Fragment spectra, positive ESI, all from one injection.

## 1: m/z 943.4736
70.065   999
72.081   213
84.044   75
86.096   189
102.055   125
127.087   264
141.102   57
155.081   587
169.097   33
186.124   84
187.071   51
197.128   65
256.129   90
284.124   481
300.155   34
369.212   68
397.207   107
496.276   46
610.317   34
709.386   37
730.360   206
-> C40H67N10O16+; most likely C40H66N10O16 as [M+H]+. No structure assigned. tR 233 s.
Peak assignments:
  70.065: C4H8N+
  72.081: C4H10N+
  84.044: C4H6NO+
  86.096: C5H12N+
  102.055: C4H8NO2+
  127.087: C6H11N2O+
  141.102: C7H13N2O+
  155.081: C7H11N2O2+
  186.124: C8H16N3O2+
  187.071: C7H11N2O4+
  197.128: C10H17N2O2+
  256.129: C11H18N3O4+
  284.124: C12H18N3O5+

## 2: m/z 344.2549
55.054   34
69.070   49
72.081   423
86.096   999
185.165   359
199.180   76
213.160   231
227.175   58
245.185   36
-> Tentatively Val-Leu-Ile, CCC(C)C(NC(=O)C(CC(C)C)NC(=O)C(N)C(C)C)C(=O)O or a related isomer (C17H33N3O4, [M+H]+). Likely class: Polypeptides. tR 251 s.
Peak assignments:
  69.070: C5H9+
  72.081: C4H10N+
  86.096: C5H12N+
  185.165: C10H21N2O+
  199.180: C11H23N2O+
  213.160: C11H21N2O2+
  227.175: C12H23N2O2+
Chance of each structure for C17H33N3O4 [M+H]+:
  Val-Ile-Ile, CCC(C)C(NC(=O)C(NC(=O)C(N)C(C)C)C(C)CC)C(=O)O, p=0.06
  Val-Ile-Leu, CCC(C)C(NC(=O)C(N)C(C)C)C(=O)NC(CC(C)C)C(=O)O, p=0.04
  Val-Leu-Ile, CCC(C)C(NC(=O)C(CC(C)C)NC(=O)C(N)C(C)C)C(=O)O, p=0.03
  other, p=0.87

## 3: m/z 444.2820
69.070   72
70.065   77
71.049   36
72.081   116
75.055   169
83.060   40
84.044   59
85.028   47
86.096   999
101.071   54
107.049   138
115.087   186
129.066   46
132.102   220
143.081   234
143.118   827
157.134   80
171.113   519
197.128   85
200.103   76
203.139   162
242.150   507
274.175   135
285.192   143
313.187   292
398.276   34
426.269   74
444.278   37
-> Ion formula probably C20H38N5O6+. Another ion of the same compound would help confirm this. tR 251 s.
Peak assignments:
  69.070: C5H9+
  70.065: C4H8N+
  72.081: C4H10N+
  75.055: C2H7N2O+
  84.044: C4H6NO+
  85.028: C4H5O2+
  86.096: C5H12N+
  101.071: C4H9N2O+
  107.049: C7H7O+
  115.087: C5H11N2O+
  129.066: C5H9N2O2+
  132.102: C6H14NO2+
  143.081: C6H11N2O2+
  143.118: C7H15N2O+
  157.134: C8H17N2O+
  171.113: C8H15N2O2+
  197.128: C10H17N2O2+
  200.103: C8H14N3O3+
  203.139: C9H19N2O3+
  242.150: C11H20N3O3+
  274.175: C12H24N3O4+
  285.192: C13H25N4O3+
  313.187: C14H25N4O4+
  426.269: C20H36N5O5+ (H2O lost)
  444.278: C20H38N5O6+ precursor

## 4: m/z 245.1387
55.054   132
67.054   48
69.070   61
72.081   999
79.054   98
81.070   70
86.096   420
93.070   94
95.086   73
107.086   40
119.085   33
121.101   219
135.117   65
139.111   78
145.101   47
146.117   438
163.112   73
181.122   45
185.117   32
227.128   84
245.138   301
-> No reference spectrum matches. No formula scored well. Small ions: 139.111 C9H15O+, 135.117 C10H15+, 121.101 C9H13+, 95.086 C7H11+, 93.070 C7H9+, 86.096 C5H12N+, 81.070 C6H9+, 79.054 C6H7+, 72.081 C4H10N+, 69.070 C5H9+, 55.054 C4H7+. tR 255 s.

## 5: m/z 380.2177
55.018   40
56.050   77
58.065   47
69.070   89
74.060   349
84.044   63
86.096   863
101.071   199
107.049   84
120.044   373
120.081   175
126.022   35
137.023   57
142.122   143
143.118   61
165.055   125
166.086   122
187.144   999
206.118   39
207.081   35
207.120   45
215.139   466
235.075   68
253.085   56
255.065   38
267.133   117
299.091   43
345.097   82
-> Tentatively Thr-Ile-Phe, CCC(C)C(NC(=O)C(N)C(C)O)C(=O)NC(Cc1ccccc1)C(=O)O or a related isomer (C19H29N3O5, [M+H]+). tR 252 s.
Peak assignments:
  56.050: C3H6N+
  58.065: C3H8N+
  69.070: C5H9+
  74.060: C3H8NO+
  84.044: C4H6NO+
  86.096: C5H12N+
  101.071: C4H9N2O+
  107.049: C7H7O+
  120.044: C7H6NO+
  120.081: C8H10N+
  137.023: C7H5O3+
  142.122: C8H16NO+
  143.118: C7H15N2O+
  165.055: C9H9O3+
  166.086: C9H12NO2+
  187.144: C9H19N2O2+
  215.139: C10H19N2O3+
  267.133: C13H19N2O4+
Chance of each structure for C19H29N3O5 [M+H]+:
  Thr-Ile-Phe, CCC(C)C(NC(=O)C(N)C(C)O)C(=O)NC(Cc1ccccc1)C(=O)O, p=0.53
  Thr-Leu-Phe, CC(C)CC(NC(=O)C(N)C(C)O)C(=O)NC(Cc1ccccc1)C(=O)O, p=0.08
  other, p=0.39

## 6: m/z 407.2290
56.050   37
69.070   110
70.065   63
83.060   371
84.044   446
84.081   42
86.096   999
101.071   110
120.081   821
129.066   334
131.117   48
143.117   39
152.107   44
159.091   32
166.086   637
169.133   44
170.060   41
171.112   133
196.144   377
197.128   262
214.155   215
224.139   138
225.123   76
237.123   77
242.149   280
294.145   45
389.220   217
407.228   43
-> Tentatively Gln-Leu-Phe, CC(C)CC(NC(=O)C(N)CCC(N)=O)C(=O)NC(Cc1ccccc1)C(=O)O or a related isomer (C20H30N4O5, [M+H]+). tR 249 s.
Peak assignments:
  69.070: C5H9+
  70.065: C4H8N+
  83.060: C4H7N2+
  84.044: C4H6NO+
  84.081: C5H10N+
  86.096: C5H12N+
  101.071: C4H9N2O+
  120.081: C8H10N+
  129.066: C5H9N2O2+
  131.117: C6H15N2O+
  152.107: C9H14NO+
  166.086: C9H12NO2+
  169.133: C9H17N2O+
  170.060: C11H8NO+
  171.112: C8H15N2O2+
  196.144: C10H18N3O+
  197.128: C10H17N2O2+
  214.155: C10H20N3O2+
  224.139: C11H18N3O2+
  225.123: C11H17N2O3+
  237.123: C12H17N2O3+
  242.149: C11H20N3O3+
  294.145: C14H20N3O4+
  389.220: C20H29N4O4+ (H2O lost)
  407.228: C20H31N4O5+ precursor
Chance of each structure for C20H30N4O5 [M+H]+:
  Gln-Leu-Phe, CC(C)CC(NC(=O)C(N)CCC(N)=O)C(=O)NC(Cc1ccccc1)C(=O)O, p=0.22
  Gln-Ile-Phe, CCC(C)C(NC(=O)C(N)CCC(N)=O)C(=O)NC(Cc1ccccc1)C(=O)O, p=0.07
  other, p=0.71

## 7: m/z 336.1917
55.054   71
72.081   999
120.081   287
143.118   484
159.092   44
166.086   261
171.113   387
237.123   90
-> Tentatively Ala-Val-Phe, CC(N)C(=O)NC(C(=O)NC(Cc1ccccc1)C(=O)O)C(C)C or a related isomer (C17H25N3O4, [M+H]+). tR 237 s.
Peak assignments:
  55.054: C4H7+
  72.081: C4H10N+
  120.081: C8H10N+
  143.118: C7H15N2O+
  159.092: C10H11N2+
  166.086: C9H12NO2+
  171.113: C8H15N2O2+
  237.123: C12H17N2O3+ (C5H9NO lost)
Chance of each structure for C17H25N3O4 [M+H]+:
  Ala-Val-Phe, CC(N)C(=O)NC(C(=O)NC(Cc1ccccc1)C(=O)O)C(C)C, p=0.25
  Val-Ala-Phe, CC(NC(=O)C(N)C(C)C)C(=O)NC(Cc1ccccc1)C(=O)O, p=0.07
  other, p=0.68

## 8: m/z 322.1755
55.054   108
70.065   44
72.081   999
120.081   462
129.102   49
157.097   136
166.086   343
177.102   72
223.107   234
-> Tentatively Val-Gly-Phe, CC(C)C(N)C(=O)NCC(=O)NC(Cc1ccccc1)C(=O)O or a related isomer (C16H23N3O4, [M+H]+). tR 234 s.
Peak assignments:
  55.054: C4H7+
  70.065: C4H8N+
  72.081: C4H10N+
  120.081: C8H10N+
  129.102: C6H13N2O+
  157.097: C7H13N2O2+
  166.086: C9H12NO2+
  177.102: C10H13N2O+
  223.107: C11H15N2O3+ (C5H9NO lost)
Chance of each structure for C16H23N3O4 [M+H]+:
  Val-Gly-Phe, CC(C)C(N)C(=O)NCC(=O)NC(Cc1ccccc1)C(=O)O, p=0.66
  other, p=0.34

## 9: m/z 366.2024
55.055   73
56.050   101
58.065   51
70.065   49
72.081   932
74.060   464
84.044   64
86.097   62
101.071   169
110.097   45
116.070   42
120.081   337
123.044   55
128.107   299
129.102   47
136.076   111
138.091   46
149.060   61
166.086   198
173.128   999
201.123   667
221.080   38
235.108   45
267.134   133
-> Tentatively Thr-Val-Phe, CC(C)C(NC(=O)C(N)C(C)O)C(=O)NC(Cc1ccccc1)C(=O)O or a related isomer (C18H27N3O5, [M+H]+). tR 236 s.
Peak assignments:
  55.055: C4H7+
  56.050: C3H6N+
  58.065: C3H8N+
  70.065: C4H8N+
  72.081: C4H10N+
  74.060: C3H8NO+
  84.044: C4H6NO+
  86.097: C5H12N+
  101.071: C4H9N2O+
  110.097: C7H12N+
  116.070: C5H10NO2+
  120.081: C8H10N+
  123.044: C7H7O2+
  128.107: C7H14NO+
  129.102: C6H13N2O+
  136.076: C8H10NO+
  138.091: C8H12NO+
  149.060: C9H9O2+
  166.086: C9H12NO2+
  173.128: C8H17N2O2+
  201.123: C9H17N2O3+
  235.108: C12H15N2O3+
  267.134: C13H19N2O4+ (C5H9NO lost)
Chance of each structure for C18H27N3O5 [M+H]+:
  Val-Thr-Phe, CC(C)C(N)C(=O)NC(C(=O)NC(Cc1ccccc1)C(=O)O)C(C)O, p=0.26
  Thr-Val-Phe, CC(C)C(NC(=O)C(N)C(C)O)C(=O)NC(Cc1ccccc1)C(=O)O, p=0.08
  other, p=0.66

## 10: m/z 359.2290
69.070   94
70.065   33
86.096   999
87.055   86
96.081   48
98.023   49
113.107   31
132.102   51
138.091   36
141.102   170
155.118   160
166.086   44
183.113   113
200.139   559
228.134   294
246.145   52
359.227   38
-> Tentatively Asn-Leu-Ile, CCC(C)C(NC(=O)C(CC(C)C)NC(=O)C(N)CC(N)=O)C(=O)O or a related isomer (C16H30N4O5, [M+H]+). Likely class: Polypeptides. tR 242 s.
Peak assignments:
  69.070: C5H9+
  86.096: C5H12N+
  87.055: C3H7N2O+
  96.081: C6H10N+
  98.023: C4H4NO2+
  132.102: C6H14NO2+
  141.102: C7H13N2O+
  155.118: C8H15N2O+
  166.086: C9H12NO2+
  183.113: C9H15N2O2+
  200.139: C9H18N3O2+
  228.134: C10H18N3O3+
  246.145: C10H20N3O4+
  359.227: C16H31N4O5+ precursor

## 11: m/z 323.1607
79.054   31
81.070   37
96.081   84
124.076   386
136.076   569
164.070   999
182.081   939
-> Ion formula probably C16H23N2O5+. tR 254 s.
Peak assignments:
  96.081: C6H10N+
  124.076: C7H10NO+
  136.076: C8H10NO+
  164.070: C9H10NO2+
  182.081: C9H12NO3+

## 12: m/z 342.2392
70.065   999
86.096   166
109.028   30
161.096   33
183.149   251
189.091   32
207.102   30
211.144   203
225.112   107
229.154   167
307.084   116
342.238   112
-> Tentatively Leu-Pro-Ile, CCC(C)C(NC(=O)C1CCCN1C(=O)C(N)CC(C)C)C(=O)O or a related isomer (C17H31N3O4, [M+H]+). tR 252 s.
Peak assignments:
  70.065: C4H8N+
  86.096: C5H12N+
  183.149: C10H19N2O+
  211.144: C11H19N2O2+
  225.112: C12H17O4+
  229.154: C11H21N2O3+
  342.238: C17H32N3O4+ precursor
Chance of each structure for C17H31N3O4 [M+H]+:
  diprotin A, CCC(C)C(N)C(=O)N1CCCC1C(=O)NC(C(=O)O)C(C)CC, p=0.27
  Leu-Pro-Ile, CCC(C)C(NC(=O)C1CCCN1C(=O)C(N)CC(C)C)C(=O)O, p=0.08
  other, p=0.65

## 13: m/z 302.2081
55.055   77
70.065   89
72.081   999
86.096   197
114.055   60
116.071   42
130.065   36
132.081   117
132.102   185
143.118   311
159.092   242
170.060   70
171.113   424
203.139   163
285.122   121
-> C14H28N3O4+; most likely C14H27N3O4 as [M+H]+. No structure assigned. tR 233 s.
Peak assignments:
  55.055: C4H7+
  70.065: C4H8N+
  72.081: C4H10N+
  86.096: C5H12N+
  114.055: C5H8NO2+
  116.071: C5H10NO2+
  132.081: C9H10N+
  132.102: C6H14NO2+
  143.118: C7H15N2O+
  159.092: C10H11N2+
  171.113: C8H15N2O2+
  203.139: C9H19N2O3+ (C5H9NO lost)

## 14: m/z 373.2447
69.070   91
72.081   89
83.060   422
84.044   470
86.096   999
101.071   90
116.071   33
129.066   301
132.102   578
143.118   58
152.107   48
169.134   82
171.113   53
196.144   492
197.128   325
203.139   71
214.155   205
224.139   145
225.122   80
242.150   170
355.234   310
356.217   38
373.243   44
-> Tentatively Gln-Leu-Ile, CCC(C)C(NC(=O)C(CC(C)C)NC(=O)C(N)CCC(N)=O)C(=O)O or a related isomer (C17H32N4O5, [M+H]+). tR 240 s.
Peak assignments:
  69.070: C5H9+
  72.081: C4H10N+
  83.060: C4H7N2+
  84.044: C4H6NO+
  86.096: C5H12N+
  101.071: C4H9N2O+
  129.066: C5H9N2O2+
  132.102: C6H14NO2+
  143.118: C7H15N2O+
  152.107: C9H14NO+
  169.134: C9H17N2O+
  171.113: C8H15N2O2+
  196.144: C10H18N3O+
  197.128: C10H17N2O2+
  203.139: C9H19N2O3+
  214.155: C10H20N3O2+
  224.139: C11H18N3O2+
  225.122: C11H17N2O3+
  242.150: C11H20N3O3+
  355.234: C17H31N4O4+ (H2O lost)
  373.243: C17H33N4O5+ precursor
Chance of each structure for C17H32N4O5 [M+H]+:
  Gln-Ile-Leu, CCC(C)C(NC(=O)C(N)CCC(N)=O)C(=O)NC(CC(C)C)C(=O)O, p=0.08
  Gln-Leu-Ile, CCC(C)C(NC(=O)C(CC(C)C)NC(=O)C(N)CCC(N)=O)C(=O)O, p=0.05
  Gln-Leu-Leu, CC(C)CC(NC(=O)C(CC(C)C)NC(=O)C(N)CCC(N)=O)C(=O)O, p=0.05
  other, p=0.82

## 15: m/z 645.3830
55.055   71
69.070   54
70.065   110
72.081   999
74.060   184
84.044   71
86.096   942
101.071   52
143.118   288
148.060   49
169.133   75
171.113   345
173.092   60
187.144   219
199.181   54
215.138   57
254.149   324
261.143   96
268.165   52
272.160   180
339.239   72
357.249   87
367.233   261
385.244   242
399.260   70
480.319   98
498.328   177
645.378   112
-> C29H53N6O10+; most likely C29H52N6O10 as [M+H]+. No structure assigned. tR 245 s.
Peak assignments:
  55.055: C4H7+
  69.070: C5H9+
  70.065: C4H8N+
  72.081: C4H10N+
  74.060: C3H8NO+
  84.044: C4H6NO+
  86.096: C5H12N+
  101.071: C4H9N2O+
  143.118: C7H15N2O+
  148.060: C5H10NO4+
  169.133: C9H17N2O+
  171.113: C8H15N2O2+
  173.092: C7H13N2O3+
  187.144: C9H19N2O2+
  199.181: C11H23N2O+
  215.138: C10H19N2O3+
  254.149: C12H20N3O3+
  261.143: C11H21N2O5+
  268.165: C13H22N3O3+
  272.160: C12H22N3O4+
  357.249: C17H33N4O4+
  480.319: C24H42N5O5+
  645.378: C29H53N6O10+ precursor

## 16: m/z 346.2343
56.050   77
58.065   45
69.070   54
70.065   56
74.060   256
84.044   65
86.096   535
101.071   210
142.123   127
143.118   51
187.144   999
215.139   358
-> Tentatively Thr-Leu-Ile, CCC(C)C(NC(=O)C(CC(C)C)NC(=O)C(N)C(C)O)C(=O)O or a related isomer (C16H31N3O5, [M+H]+). tR 242 s.
Peak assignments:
  56.050: C3H6N+
  58.065: C3H8N+
  69.070: C5H9+
  70.065: C4H8N+
  74.060: C3H8NO+
  84.044: C4H6NO+
  86.096: C5H12N+
  101.071: C4H9N2O+
  142.123: C8H16NO+
  143.118: C7H15N2O+
  187.144: C9H19N2O2+
  215.139: C10H19N2O3+
Chance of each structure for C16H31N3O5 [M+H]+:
  Thr-Ile-Ile, CCC(C)C(NC(=O)C(NC(=O)C(N)C(C)O)C(C)CC)C(=O)O, p=0.13
  Thr-Ile-Leu, CCC(C)C(NC(=O)C(N)C(C)O)C(=O)NC(CC(C)C)C(=O)O, p=0.07
  Thr-Leu-Ile, CCC(C)C(NC(=O)C(CC(C)C)NC(=O)C(N)C(C)O)C(=O)O, p=0.05
  other, p=0.75

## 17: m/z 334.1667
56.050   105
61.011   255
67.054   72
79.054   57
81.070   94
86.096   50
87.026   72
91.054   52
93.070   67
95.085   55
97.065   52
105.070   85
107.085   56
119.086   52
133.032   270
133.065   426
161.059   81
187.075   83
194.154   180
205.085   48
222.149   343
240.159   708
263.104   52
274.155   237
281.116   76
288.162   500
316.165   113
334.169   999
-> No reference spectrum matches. No formula scored well. Small ions: 119.086 C9H11+, 107.085 C8H11+, 105.070 C8H9+, 97.065 C6H9O+, 95.085 C7H11+, 93.070 C7H9+, 91.054 C7H7+, 86.096 C5H12N+, 81.070 C6H9+, 79.054 C6H7+, 67.054 C5H7+, 56.050 C3H6N+. tR 255 s.

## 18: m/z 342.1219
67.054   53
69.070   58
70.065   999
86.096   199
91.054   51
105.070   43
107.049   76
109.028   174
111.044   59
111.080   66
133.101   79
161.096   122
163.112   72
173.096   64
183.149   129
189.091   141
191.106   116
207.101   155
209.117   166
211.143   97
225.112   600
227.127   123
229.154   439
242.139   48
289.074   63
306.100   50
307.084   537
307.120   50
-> Ion formula probably C12H24NO8S+. tR 248 s.
Peak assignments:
  67.054: C5H7+
  69.070: C5H9+
  91.054: C7H7+
  105.070: C8H9+
  107.049: C7H7O+
  109.028: C6H5O2+
  111.044: C6H7O2+
  111.080: C7H11O+
  133.101: C10H13+
  161.096: C11H13O+
  163.112: C11H15O+
  173.096: C12H13O+
  242.139: C12H20NO4+ (H4O4S lost)
  289.074: C12H17O6S+ (2 H2O + NH3 lost)
  306.100: C12H20NO6S+ (2 H2O lost)
  307.084: C12H19O7S+ (H2O + NH3 lost)

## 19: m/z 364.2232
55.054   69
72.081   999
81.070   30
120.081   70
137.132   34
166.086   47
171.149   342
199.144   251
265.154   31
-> Likely Val-Val-Phe, CC(C)C(N)C(=O)NC(C(=O)NC(Cc1ccccc1)C(=O)O)C(C)C or a close isomer (C19H29N3O4, [M+H]+). tR 249 s.
Peak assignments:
  55.054: C4H7+
  72.081: C4H10N+
  120.081: C8H10N+
  166.086: C9H12NO2+
  171.149: C9H19N2O+
  199.144: C10H19N2O2+
Chance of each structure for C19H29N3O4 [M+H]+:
  Val-Val-Phe, CC(C)C(N)C(=O)NC(C(=O)NC(Cc1ccccc1)C(=O)O)C(C)C, p=0.76
  other, p=0.24

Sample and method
Species: Mus musculus
Instrument: Q Exactive
Data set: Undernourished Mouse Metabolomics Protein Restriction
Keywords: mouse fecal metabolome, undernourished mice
